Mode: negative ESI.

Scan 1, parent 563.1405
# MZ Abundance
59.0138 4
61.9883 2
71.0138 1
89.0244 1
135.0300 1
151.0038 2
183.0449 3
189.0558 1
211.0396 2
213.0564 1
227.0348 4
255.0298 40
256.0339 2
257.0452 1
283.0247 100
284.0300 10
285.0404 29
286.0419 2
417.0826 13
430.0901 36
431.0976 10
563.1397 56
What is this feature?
Tentatively CC1OC(Oc2c(-c3ccc(O)cc3)oc3cc(OC4OCC(O)C(O)C4O)cc(O)c3c2=O)C(O)C(O)C1O or a related isomer (C26H28O14, [M-H]-). Likely class: Flavonoids. (p = 0.52). CE 27.5.
Candidates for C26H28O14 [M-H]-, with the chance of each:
Kaenpferol 3-xyloside 7-rhamnoside, CC1OC(Oc2cc(O)c3c(=O)c(OC4OCC(O)C(O)C4O)c(-c4ccc(O)cc4)oc3c2)C(O)C(O)C1O 0.20
Kaempferol 3-arabinofuranoside-7-rhamnoside, CC1OC(Oc2cc(O)c3c(=O)c(OC4OC(CO)C(O)C4O)c(-c4ccc(O)cc4)oc3c2)C(O)C(O)C1O 0.17
kaempferol 3-O-apiofuranosyl-7-O-rhamnopyranoside, CC1OC(Oc2cc(O)c3c(=O)c(OC4OCC(O)(CO)C4O)c(-c4ccc(O)cc4)oc3c2)C(O)C(O)C1O 0.07
CC1OC(Oc2c(-c3ccc(O)cc3)oc3cc(OC4OCC(O)C(O)C4O)cc(O)c3c2=O)C(O)C(O)C1O 0.06
CC(O)C1OC(Oc2cc(O)c3c(=O)c(OC4OC(CO)C(O)C4O)c(-c4ccc(O)cc4)oc3c2)C(O)C1O 0.03
other 0.47
Peak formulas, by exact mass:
m/z 227.0348 C13H7O4-
m/z 285.0404 C15H9O6-
m/z 417.0826 C20H17O10-
m/z 563.1397 precursor

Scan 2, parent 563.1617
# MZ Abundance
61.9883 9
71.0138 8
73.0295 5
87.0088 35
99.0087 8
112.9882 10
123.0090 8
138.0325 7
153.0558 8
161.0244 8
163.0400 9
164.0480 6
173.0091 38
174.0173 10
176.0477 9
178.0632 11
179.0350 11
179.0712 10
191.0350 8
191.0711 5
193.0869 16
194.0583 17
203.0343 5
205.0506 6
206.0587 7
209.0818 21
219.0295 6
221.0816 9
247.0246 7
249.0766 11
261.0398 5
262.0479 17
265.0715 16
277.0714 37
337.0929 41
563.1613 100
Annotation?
Tentative composition C23H31O16-. (p = 0.83). CE 27.5.
Peak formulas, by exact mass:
m/z 71.0138 C3H3O2-
m/z 73.0295 C3H5O2-
m/z 87.0088 C3H3O3-
m/z 99.0087 C4H3O3-
m/z 112.9882 C4HO4-
m/z 138.0325 C7H6O3-•
m/z 153.0558 C8H9O3-
m/z 161.0244 C9H5O3-
m/z 163.0400 C9H7O3-
m/z 164.0480 C9H8O3-•
m/z 173.0091 C6H5O6-
m/z 174.0173 C6H6O6-•
m/z 176.0477 C10H8O3-•
m/z 178.0632 C10H10O3-•
m/z 179.0350 C9H7O4-
m/z 179.0712 C10H11O3-
m/z 191.0350 C10H7O4-
m/z 191.0711 C11H11O3-
m/z 193.0869 C11H13O3-
m/z 194.0583 C10H10O4-•
m/z 205.0506 C11H9O4-
m/z 206.0587 C11H10O4-•
m/z 209.0818 C11H13O4-
m/z 221.0816 C12H13O4-
m/z 247.0246 C12H7O6-
m/z 337.0929 C16H17O8-
m/z 563.1613 precursor

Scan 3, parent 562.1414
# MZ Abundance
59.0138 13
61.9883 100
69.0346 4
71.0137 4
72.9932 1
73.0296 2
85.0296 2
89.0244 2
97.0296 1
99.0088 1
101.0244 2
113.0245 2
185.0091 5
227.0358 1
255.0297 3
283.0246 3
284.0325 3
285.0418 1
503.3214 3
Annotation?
Ranked ion formulas (unconfirmed): C22H28NO16- (96% of fragment height). Under C22H28NO16-: fragment formulas: 185.0091 C7H5O6-, 69.0346 C4H5O-, 59.0138 C2H3O2-. CE 27.5.

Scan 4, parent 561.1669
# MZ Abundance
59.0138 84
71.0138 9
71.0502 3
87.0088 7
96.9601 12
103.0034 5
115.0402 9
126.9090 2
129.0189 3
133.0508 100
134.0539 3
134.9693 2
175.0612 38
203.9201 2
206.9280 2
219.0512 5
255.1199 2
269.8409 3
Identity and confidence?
Low-mass fragments fit 115.0402 C5H7O3-, 87.0088 C3H3O3-, 71.0138 C3H3O2-, 59.0138 C2H3O2-. Ranked ion formulas (unconfirmed): C25H29N4O9S- (83% of fragment height). CE 27.5.

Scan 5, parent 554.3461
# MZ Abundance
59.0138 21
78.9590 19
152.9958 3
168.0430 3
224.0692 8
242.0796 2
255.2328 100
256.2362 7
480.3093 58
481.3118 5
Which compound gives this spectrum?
Probably LPC 16:0, C24H50NO7P, as [M+CH3COO]-. (p = 0.76). CE 27.5.
Peak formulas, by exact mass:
m/z 59.0138 C2H3O2-
m/z 78.9590 O3P-
m/z 224.0692 C7H15NO5P-
m/z 255.2328 C16H31O2-
m/z 480.3093 C23H47NO7P-

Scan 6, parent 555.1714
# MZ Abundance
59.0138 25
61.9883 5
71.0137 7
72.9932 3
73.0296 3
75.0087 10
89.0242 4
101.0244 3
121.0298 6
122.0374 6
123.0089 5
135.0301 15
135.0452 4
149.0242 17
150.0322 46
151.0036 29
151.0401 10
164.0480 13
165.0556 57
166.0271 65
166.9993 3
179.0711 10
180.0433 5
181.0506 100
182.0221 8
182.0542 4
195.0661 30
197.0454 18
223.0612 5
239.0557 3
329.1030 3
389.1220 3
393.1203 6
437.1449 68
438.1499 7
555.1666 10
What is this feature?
Likely formula C25H32O14 ([M-H]-, ion C25H31O14-). (p = 0.70). CE 27.5.
Peak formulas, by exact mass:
m/z 59.0138 C2H3O2-
m/z 71.0137 C3H3O2-
m/z 75.0087 C2H3O3-
m/z 121.0298 C7H5O2-
m/z 135.0301 C4H7O5-
m/z 135.0452 C8H7O2-
m/z 149.0242 C8H5O3-
m/z 150.0322 C8H6O3-•
m/z 151.0401 C8H7O3-
m/z 164.0480 C9H8O3-•
m/z 165.0556 C9H9O3-
m/z 166.0271 C8H6O4-•
m/z 179.0711 C10H11O3-
m/z 181.0506 C9H9O4-
m/z 195.0661 C10H11O4-
m/z 197.0454 C9H9O5-
m/z 223.0612 C11H11O5-
m/z 393.1203 C19H21O9-

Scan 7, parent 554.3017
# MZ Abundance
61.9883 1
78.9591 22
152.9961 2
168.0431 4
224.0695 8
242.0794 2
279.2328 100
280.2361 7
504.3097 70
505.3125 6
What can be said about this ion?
Probably LPC 18:2, C26H50NO7P, as [M+Cl]-. (p = 0.71). CE 27.5.
Peak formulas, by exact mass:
m/z 279.2328 C18H31O2-

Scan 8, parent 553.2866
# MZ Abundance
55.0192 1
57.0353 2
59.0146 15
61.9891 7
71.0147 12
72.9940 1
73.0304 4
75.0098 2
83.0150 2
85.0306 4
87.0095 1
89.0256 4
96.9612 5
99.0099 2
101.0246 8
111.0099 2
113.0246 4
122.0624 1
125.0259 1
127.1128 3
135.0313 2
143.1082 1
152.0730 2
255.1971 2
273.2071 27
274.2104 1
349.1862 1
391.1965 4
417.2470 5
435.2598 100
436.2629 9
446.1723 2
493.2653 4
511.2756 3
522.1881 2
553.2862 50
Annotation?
Tentative composition C25H45O13-. (p = 0.78). CE 27.5.
Peak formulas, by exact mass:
m/z 59.0146 C2H3O2-
m/z 71.0147 C3H3O2-
m/z 85.0306 C4H5O2-
m/z 101.0246 C4H5O3-
m/z 273.2071 C15H29O4-
m/z 435.2598 C21H39O9-
m/z 553.2862 precursor

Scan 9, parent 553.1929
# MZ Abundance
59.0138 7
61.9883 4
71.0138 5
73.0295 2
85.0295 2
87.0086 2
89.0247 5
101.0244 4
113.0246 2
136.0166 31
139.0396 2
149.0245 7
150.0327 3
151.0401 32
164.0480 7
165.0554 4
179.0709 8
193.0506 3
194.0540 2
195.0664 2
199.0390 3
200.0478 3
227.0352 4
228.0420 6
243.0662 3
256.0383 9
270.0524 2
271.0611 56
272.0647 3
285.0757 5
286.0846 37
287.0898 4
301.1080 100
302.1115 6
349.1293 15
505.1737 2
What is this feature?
Tentative composition C26H33O13-. (p = 0.82). CE 27.5.
Peak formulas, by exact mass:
m/z 59.0138 C2H3O2-
m/z 71.0138 C3H3O2-
m/z 89.0247 C3H5O3-
m/z 136.0166 C7H4O3-•
m/z 149.0245 C8H5O3-
m/z 151.0401 C8H7O3-
m/z 165.0554 C9H9O3-
m/z 227.0352 C13H7O4-
m/z 271.0611 C15H11O5-
m/z 286.0846 C16H14O5-•
m/z 301.1080 C17H17O5-
m/z 349.1293 C18H21O7-

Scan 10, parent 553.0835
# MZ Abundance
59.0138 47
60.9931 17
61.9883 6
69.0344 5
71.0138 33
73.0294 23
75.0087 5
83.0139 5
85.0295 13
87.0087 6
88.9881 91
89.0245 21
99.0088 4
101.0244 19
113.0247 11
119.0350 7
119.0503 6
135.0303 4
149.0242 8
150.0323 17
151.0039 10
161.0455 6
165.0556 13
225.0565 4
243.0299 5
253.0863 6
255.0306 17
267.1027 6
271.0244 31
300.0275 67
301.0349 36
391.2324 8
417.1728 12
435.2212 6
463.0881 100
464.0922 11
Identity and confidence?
Likely formula C23H22O16 ([M-H]-, ion C23H21O16-). (p = 0.70). CE 27.5.
Peak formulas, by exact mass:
m/z 59.0138 C2H3O2-
m/z 60.9931 CHO3-
m/z 69.0344 C4H5O-
m/z 71.0138 C3H3O2-
m/z 73.0294 C3H5O2-
m/z 75.0087 C2H3O3-
m/z 83.0139 C4H3O2-
m/z 85.0295 C4H5O2-
m/z 87.0087 C3H3O3-
m/z 88.9881 C2HO4-
m/z 89.0245 C3H5O3-
m/z 99.0088 C4H3O3-
m/z 101.0244 C4H5O3-
m/z 113.0247 C5H5O3-
m/z 119.0350 C4H7O4-
m/z 119.0503 C8H7O-
m/z 135.0303 C4H7O5-
m/z 149.0242 C8H5O3-
m/z 150.0323 C8H6O3-•
m/z 161.0455 C6H9O5-
m/z 165.0556 C9H9O3-
m/z 225.0565 C14H9O3-
m/z 243.0299 C13H7O5-
m/z 267.1027 C17H15O3-
m/z 300.0275 C15H8O7-•
m/z 463.0881 C21H19O12-

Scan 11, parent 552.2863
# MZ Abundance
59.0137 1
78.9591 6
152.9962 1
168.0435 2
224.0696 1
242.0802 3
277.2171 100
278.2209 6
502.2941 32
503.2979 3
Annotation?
Tentatively the lipid LPC 18:3 (C26H48NO7P, [M+Cl]-). (p = 0.60). CE 27.5.
Peak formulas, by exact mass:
m/z 277.2171 C18H29O2-

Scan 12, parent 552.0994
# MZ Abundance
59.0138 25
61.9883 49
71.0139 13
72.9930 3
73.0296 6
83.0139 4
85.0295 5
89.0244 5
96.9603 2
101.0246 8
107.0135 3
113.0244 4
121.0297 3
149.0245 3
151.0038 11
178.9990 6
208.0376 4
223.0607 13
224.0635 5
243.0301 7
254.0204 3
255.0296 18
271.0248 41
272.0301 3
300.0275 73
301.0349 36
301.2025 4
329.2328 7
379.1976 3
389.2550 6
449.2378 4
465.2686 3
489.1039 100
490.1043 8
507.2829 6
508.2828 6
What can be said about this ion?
Low-mass fragments fit 101.0246 C4H5O3-, 89.0244 C3H5O3-, 73.0296 C3H5O2-, 71.0139 C3H3O2-, 59.0138 C2H3O2-. CE 27.5.

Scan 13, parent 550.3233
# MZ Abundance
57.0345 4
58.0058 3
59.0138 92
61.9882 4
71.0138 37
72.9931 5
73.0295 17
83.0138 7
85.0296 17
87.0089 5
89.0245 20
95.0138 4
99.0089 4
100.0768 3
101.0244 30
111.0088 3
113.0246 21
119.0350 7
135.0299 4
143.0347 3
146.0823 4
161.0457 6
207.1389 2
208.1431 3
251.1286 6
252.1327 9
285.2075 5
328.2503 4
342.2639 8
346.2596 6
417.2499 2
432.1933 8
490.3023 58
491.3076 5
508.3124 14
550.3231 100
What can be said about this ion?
Tentative composition C26H48NO11-. (p = 0.86). CE 27.5.
Peak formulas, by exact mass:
m/z 57.0345 C3H5O-
m/z 59.0138 C2H3O2-
m/z 71.0138 C3H3O2-
m/z 72.9931 C2HO3-
m/z 73.0295 C3H5O2-
m/z 83.0138 C4H3O2-
m/z 85.0296 C4H5O2-
m/z 87.0089 C3H3O3-
m/z 89.0245 C3H5O3-
m/z 95.0138 C5H3O2-
m/z 101.0244 C4H5O3-
m/z 113.0246 C5H5O3-
m/z 119.0350 C4H7O4-
m/z 135.0299 C4H7O5-
m/z 161.0457 C6H9O5-
m/z 251.1286 C14H19O4-
m/z 285.2075 C16H29O4-
m/z 328.2503 C18H34NO4-
m/z 346.2596 C18H36NO5-
m/z 490.3023 C24H44NO9-
m/z 508.3124 C24H46NO10-
m/z 550.3231 precursor

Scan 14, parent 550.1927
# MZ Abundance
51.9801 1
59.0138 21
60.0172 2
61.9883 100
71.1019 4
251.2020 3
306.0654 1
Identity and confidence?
Tentative composition C26H32NO12-. (p = 0.51). CE 27.5.
Peak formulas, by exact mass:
m/z 59.0138 C2H3O2-

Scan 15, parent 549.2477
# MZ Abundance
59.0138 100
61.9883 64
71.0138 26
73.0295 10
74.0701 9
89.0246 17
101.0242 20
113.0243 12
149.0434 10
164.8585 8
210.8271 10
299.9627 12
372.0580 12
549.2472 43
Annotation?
Low-mass fragments fit 113.0243 C5H5O3-, 101.0242 C4H5O3-, 89.0246 C3H5O3-, 73.0295 C3H5O2-, 71.0138 C3H3O2-, 59.0138 C2H3O2-. Often a marker: 89.0246 (lactate); isomers are possible. CE 27.5.

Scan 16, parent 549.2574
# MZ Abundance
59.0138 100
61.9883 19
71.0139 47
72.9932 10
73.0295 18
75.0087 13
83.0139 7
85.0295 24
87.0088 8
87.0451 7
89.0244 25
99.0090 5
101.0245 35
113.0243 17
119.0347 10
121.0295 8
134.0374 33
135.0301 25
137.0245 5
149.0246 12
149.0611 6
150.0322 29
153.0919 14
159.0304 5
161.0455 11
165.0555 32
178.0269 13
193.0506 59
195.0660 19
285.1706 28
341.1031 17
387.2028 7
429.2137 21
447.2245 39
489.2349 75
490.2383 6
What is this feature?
Low-mass fragments fit 159.0304 C6H7O5-, 113.0243 C5H5O3-, 101.0245 C4H5O3-, 99.0090 C4H3O3-, 89.0244 C3H5O3-, 87.0451 C4H7O2-, 87.0088 C3H3O3-, 85.0295 C4H5O2-, 83.0139 C4H3O2-, 75.0087 C2H3O3-, 73.0295 C3H5O2-, 72.9932 C2HO3-, 71.0139 C3H3O2-, 59.0138 C2H3O2-. Often a marker: 113.0243 (hexuronic acid or hexose fragment), 89.0244 (lactate); isomers are possible. CE 27.5.

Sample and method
Organism listed for the study: Euonymus alatus
Acquired on: Q Exactive
Project: Reference metabolome of Euonymus alatus, several tissues, redundant spectra removed
